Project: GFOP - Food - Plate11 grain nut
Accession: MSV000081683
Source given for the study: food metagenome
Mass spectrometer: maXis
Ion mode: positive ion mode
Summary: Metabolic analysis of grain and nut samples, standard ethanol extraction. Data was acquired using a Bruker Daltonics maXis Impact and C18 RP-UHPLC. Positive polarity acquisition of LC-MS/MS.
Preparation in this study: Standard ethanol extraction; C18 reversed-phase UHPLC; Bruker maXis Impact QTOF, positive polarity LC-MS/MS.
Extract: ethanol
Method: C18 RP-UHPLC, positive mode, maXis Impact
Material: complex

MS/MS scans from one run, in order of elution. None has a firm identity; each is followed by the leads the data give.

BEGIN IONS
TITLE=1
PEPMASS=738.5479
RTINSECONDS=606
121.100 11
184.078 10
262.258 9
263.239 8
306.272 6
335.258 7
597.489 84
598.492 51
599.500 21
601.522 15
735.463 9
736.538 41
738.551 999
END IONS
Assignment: Likely the lipid HexCer 34:1;O3 (C40H77NO9, [M+Na]+). This ion alone may not settle the call. Confidence 0.89.
Peak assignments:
- 335.258 = C21H35O3+
- 601.522 = C39H69O4+
- 738.551 = precursor

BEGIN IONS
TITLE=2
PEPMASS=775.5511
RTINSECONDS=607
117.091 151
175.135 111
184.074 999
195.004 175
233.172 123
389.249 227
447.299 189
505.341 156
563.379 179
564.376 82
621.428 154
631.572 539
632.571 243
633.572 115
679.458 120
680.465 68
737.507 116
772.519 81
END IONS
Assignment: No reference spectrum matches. No formula scored well.

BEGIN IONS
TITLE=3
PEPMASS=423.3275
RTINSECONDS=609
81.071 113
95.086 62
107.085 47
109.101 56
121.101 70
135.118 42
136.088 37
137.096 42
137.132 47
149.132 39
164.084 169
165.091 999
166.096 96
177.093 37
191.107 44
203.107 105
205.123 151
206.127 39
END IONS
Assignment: Tentative composition C29H43O2+. Likely class: Prenol lipids. Confidence 0.69.
Chance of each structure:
- 0.07 Vatiquinone, CC(C)=CCCC(C)=CCCC(C)=CCCC(C)(O)CCC1=C(C)C(=O)C(C)=C(C)C1=O as [M+H-H2O]+
- 0.06 CC(C=CC1C(C)CCCC1(C)C)=CC=CC1(C)CCc2c(C)c(O)c(C)c(C)c2O1 as [M+H]+
- 0.04 CC(C)=CCCC(C)=CCCC(C)=CC=CC1(C)CCc2c(C)c(O)c(C)c(C)c2O1 as [M+H]+ (in silico)
- 0.83 other
Peak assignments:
- 81.071 = C6H9+
- 95.086 = C7H11+
- 107.085 = C8H11+
- 109.101 = C8H13+
- 121.101 = C9H13+
- 135.118 = C10H15+
- 137.096 = C9H13O+
- 137.132 = C10H17+
- 164.084 = C10H12O2+•
- 165.091 = C10H13O2+
- 191.107 = C12H15O2+
- 203.107 = C13H15O2+
- 205.123 = C13H17O2+

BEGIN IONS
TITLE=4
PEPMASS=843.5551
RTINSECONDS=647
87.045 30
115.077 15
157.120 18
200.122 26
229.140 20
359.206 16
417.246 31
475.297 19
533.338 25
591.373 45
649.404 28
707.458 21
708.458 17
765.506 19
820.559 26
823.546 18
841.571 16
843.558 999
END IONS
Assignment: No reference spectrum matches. No formula scored well. Mass differences fit HF to 823.546, C6H6 to 765.506.

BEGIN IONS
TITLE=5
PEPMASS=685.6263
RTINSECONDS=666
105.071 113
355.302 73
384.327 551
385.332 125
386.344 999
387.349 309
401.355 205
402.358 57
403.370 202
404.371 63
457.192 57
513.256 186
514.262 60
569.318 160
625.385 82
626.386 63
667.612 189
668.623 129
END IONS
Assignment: Tentative composition C44H81N2O3+. Confidence 0.59.
Chance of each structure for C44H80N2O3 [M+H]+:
- 0.26 CCCCCCCCCCCCCCCCCC(=O)NCc1cccc(CNC(=O)CCCCCCCCCCC(O)CCCCCC)c1
- 0.74 other
Peak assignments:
- 355.302 = C25H39O+
- 384.327 = C26H42NO+
- 386.344 = C26H44NO+
- 401.355 = C26H45N2O+
- 403.370 = C26H47N2O+
- 667.612 = C44H79N2O2+ (H2O lost)
- 668.623 = C44H80N2O2+•

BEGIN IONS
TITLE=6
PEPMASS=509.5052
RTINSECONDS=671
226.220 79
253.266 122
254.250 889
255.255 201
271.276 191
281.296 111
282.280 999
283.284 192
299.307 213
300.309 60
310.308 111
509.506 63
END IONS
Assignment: Tentatively N-[2-(tetradecanoylamino)ethyl]hexadecanamide, CCCCCCCCCCCCCCCC(=O)NCCNC(=O)CCCCCCCCCCCCC or a related isomer (C32H64N2O2, [M+H]+). Likely class: Fatty Acyls. Confidence 0.50.
Chance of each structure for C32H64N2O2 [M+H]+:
- 0.50 N-[2-(tetradecanoylamino)ethyl]hexadecanamide, CCCCCCCCCCCCCCCC(=O)NCCNC(=O)CCCCCCCCCCCCC
- 0.50 other
Peak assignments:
- 254.250 = C16H32NO+
- 271.276 = C16H35N2O+
- 281.296 = C18H37N2+
- 282.280 = C18H36NO+
- 299.307 = C18H39N2O+
- 310.308 = C20H40NO+
- 509.506 = precursor

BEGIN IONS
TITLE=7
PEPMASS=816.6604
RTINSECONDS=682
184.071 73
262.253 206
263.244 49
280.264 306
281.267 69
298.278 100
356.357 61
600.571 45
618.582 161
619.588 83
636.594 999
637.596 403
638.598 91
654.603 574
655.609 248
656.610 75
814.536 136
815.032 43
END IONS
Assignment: Tentatively the lipid HexCer 40:1;O4 (C46H89NO10, [M+H]+). Confidence 0.67.
Peak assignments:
- 262.253 = C18H32N+
- 280.264 = C18H34NO+
- 618.582 = C40H76NO3+
- 636.594 = C40H78NO4+
- 654.603 = C40H80NO5+

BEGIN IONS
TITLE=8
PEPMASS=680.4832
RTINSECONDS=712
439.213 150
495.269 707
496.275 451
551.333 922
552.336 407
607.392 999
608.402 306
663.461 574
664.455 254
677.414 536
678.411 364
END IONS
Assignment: Likely Tris(2,4-di-tert-butylphenyl)phosphate, CC(C)(C)c1ccc(OP(=O)(Oc2ccc(C(C)(C)C)cc2C(C)(C)C)Oc2ccc(C(C)(C)C)cc2C(C)(C)C)c(C(C)(C)C)c1 (C42H63O4P, [M+NH4]+). Likely class: Organic phosphoric acids and derivatives. This scan alone may not settle the call. Confidence 0.75.
Chance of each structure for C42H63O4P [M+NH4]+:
- 0.75 Tris(2,4-di-tert-butylphenyl)phosphate, CC(C)(C)c1ccc(OP(=O)(Oc2ccc(C(C)(C)C)cc2C(C)(C)C)Oc2ccc(C(C)(C)C)cc2C(C)(C)C)c(C(C)(C)C)c1
- 0.25 other
Peak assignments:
- 495.269 = C30H40O4P+
- 496.275 = C30H41O4P+•
- 607.392 = C38H56O4P+ (C4H11N lost)
- 608.402 = C38H57O4P+•

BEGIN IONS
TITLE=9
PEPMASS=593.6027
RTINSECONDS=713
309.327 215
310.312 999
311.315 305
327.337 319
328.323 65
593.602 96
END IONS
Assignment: Likely CCCCCCCCCCCCCCCCCC(=O)NCCNC(=O)CCCCCCCCCCCCCCCCC or a close isomer (C38H76N2O2, [M+H]+). Likely class: Fatty Acyls. Confidence 0.75.
Chance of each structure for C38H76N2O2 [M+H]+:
- 0.75 CCCCCCCCCCCCCCCCCC(=O)NCCNC(=O)CCCCCCCCCCCCCCCCC
- 0.25 other
Peak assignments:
- 309.327 = C20H41N2+
- 310.312 = C20H40NO+
- 327.337 = C20H43N2O+
- 328.323 = C20H42NO2+
- 593.602 = precursor

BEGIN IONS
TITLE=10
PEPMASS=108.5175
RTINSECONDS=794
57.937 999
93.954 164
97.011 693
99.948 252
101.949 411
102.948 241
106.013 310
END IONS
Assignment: Likely inorganic or metal-containing ion. This scan alone may not settle the call. Confidence 0.69.
